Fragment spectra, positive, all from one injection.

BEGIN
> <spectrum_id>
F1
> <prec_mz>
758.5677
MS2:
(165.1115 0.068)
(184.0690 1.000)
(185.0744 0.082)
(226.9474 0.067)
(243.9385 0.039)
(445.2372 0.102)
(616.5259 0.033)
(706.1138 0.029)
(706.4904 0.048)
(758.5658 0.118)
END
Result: Ion formula C42H81NO8P+; adduct and structure open. Retention time: 790 s.

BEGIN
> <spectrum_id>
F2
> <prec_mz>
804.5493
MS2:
(146.9787 0.316)
(158.9621 0.110)
(184.0704 1.000)
(216.9241 0.108)
(283.2660 0.265)
(621.4855 0.906)
(622.4808 0.215)
(745.4830 0.776)
(746.4797 0.226) [C41H72NaO8P+•]
(804.5497 0.680) [C44H80NNaO8P+ (precursor)]
END
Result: Tentative composition C44H80NNaO8P+. Likely class: Glycerophospholipids. Retention time: 793 s.

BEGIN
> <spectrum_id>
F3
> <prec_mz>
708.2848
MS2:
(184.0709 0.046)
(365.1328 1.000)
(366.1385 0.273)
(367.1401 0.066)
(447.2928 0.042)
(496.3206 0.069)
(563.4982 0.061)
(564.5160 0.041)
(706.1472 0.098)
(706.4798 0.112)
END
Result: Tentative composition C40H44NaO10+. The selected precursor is its M+1 isotope peak. Retention time: 794 s.

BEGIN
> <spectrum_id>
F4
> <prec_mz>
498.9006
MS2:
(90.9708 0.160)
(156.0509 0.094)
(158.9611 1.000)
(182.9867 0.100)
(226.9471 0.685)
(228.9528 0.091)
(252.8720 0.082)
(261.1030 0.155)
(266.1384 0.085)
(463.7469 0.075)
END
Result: Likely inorganic or metal-containing ion. Retention time: 797 s.

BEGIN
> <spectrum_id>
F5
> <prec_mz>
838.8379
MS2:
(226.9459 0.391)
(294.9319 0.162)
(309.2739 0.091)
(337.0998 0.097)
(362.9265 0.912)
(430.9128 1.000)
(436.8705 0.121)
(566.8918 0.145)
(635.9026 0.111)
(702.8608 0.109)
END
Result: Likely salt cluster ion: C12H8O20F6Na11+. A better scan would help confirm this. Retention time: 798 s.

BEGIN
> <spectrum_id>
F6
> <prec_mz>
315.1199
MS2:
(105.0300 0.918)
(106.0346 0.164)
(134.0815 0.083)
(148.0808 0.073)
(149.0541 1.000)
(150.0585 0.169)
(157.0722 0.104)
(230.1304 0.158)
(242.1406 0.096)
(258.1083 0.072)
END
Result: Ion formula C18H19O5+; adduct and structure open. Some main peaks are unassigned, so the spectrum may be mixed. Retention time: 798 s.

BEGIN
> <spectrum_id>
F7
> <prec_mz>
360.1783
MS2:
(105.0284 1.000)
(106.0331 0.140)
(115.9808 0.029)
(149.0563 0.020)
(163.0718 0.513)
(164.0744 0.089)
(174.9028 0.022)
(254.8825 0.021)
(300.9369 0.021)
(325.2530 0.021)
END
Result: Tentative composition C20H26NO5+. A better scan would help confirm this. Some main peaks are unassigned, so the spectrum may be mixed. Retention time: 817 s.

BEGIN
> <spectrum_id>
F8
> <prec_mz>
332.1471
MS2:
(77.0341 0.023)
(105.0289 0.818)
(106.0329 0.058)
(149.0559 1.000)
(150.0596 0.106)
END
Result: Tentative composition C18H22NO5+. A better scan would help confirm this. Some main peaks are unassigned, so the spectrum may be mixed. Retention time: 818 s.

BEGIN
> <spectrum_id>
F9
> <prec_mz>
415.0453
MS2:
(105.0290 0.736) [C2H5N2O3+]
(106.0321 0.088)
(146.9717 0.123) [C4H2ClNO3+•]
(149.0556 1.000) [C4H9N2O4+]
(195.0132 0.090)
(200.9793 0.148)
(238.9959 0.149)
(265.0140 0.159) [C7H10ClN4O3S+ loss of C8H6O3]
(283.0244 0.118) [C7H12ClN4O4S+ loss of C8H4O2]
(357.2204 0.091)
END
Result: Likely CCOC(=O)c1ccccc1S(=O)(=O)NC(=O)Nc1nc(Cl)cc(OC)n1 (C15H15ClN4O6S, [M+H]+). Retention time: 818 s.
Chance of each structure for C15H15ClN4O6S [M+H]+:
- CCOC(=O)c1ccccc1S(=O)(=O)NC(=O)Nc1nc(Cl)cc(OC)n1 0.83
- none of these 0.17

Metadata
Source: Homo sapiens
Mass spectrometer: maXis
Study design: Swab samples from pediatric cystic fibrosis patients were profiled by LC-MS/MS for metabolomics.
Clinical group: pediatric cystic fibrosis
Method: maXis LC-MS/MS
Study: Pediatric CF samples
Tags: Cystic fibrosis, pediatric
MassIVE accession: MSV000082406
